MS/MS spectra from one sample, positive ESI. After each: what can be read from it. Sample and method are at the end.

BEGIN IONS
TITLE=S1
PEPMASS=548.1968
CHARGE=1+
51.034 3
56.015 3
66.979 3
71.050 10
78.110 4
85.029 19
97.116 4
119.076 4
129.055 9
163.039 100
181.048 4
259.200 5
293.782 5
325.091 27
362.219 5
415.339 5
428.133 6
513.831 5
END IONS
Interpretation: Ion formula probably C23H34NO14+. Confidence 0.54. Observed at 224 s.
Assigned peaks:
m/z 71.050 C4H7O+
m/z 85.029 C4H5O2+
m/z 129.055 C6H9O3+
m/z 325.091 C15H17O8+
m/z 428.133 C22H22NO8+

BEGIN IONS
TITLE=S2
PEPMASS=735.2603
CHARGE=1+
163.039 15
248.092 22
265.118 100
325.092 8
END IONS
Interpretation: Candidate ion formulas, none certain: C34H43N2O16+ (score 0.27, explains 78%). Observed at 290 s.

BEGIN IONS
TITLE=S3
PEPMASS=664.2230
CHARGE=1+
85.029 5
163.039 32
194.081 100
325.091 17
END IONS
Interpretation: Ion formula probably C31H38NO15+. Confidence 0.53. Observed at 313 s.
Assigned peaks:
m/z 85.029 C4H5O2+
m/z 194.081 C10H12NO3+
m/z 325.091 C15H17O8+

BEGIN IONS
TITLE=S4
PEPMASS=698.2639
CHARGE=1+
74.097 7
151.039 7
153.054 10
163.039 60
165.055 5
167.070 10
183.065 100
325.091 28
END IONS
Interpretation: Fragments with one fitting formula: 74.097 C4H12N+. Candidate ion formulas, none certain: C32H44NO16+ (score 0.46, explains 84%). Observed at 266 s.

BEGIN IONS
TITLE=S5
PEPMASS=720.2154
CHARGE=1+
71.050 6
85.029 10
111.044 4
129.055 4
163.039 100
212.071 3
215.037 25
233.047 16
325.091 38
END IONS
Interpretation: Fragments with one fitting formula: 85.029 C4H5O2+, 71.050 C4H7O+. Candidate ion formulas, none certain: C33H38NO17+ (score 0.40, explains 96%). Observed at 262 s.

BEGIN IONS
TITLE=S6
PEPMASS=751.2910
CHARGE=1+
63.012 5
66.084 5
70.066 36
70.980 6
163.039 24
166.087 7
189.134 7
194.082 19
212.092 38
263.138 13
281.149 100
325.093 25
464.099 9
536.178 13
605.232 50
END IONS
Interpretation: Neutral losses: C6H10O4 to 605.232. Fragments with one fitting formula: 70.066 C4H8N+. Possible markers: 70.066 (proline immonium). Observed at 254 s.

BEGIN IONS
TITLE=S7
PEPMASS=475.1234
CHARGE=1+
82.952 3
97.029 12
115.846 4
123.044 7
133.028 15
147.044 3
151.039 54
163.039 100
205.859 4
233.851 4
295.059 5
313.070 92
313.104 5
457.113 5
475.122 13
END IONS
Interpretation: Ion formula probably C23H23O11+. Confidence 0.78. Observed at 295 s.
Assigned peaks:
m/z 97.029 C5H5O2+
m/z 123.044 C7H7O2+
m/z 133.028 C8H5O2+
m/z 151.039 C8H7O3+
m/z 313.070 C17H13O6+
m/z 457.113 C23H21O10+ (loss of H2O)
m/z 475.122 C23H23O11+ precursor

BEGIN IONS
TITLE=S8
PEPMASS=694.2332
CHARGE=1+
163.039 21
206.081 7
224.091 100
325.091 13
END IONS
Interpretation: Ion formula probably C30H41NNaO16+. Another ion of the same compound would help confirm this. Confidence 0.80. Observed at 292 s.
Assigned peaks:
m/z 206.081 C11H12NO3+
m/z 224.091 C11H14NO4+

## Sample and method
Source: Hemigraphis
Instrument: Orbitrap Fusion
Run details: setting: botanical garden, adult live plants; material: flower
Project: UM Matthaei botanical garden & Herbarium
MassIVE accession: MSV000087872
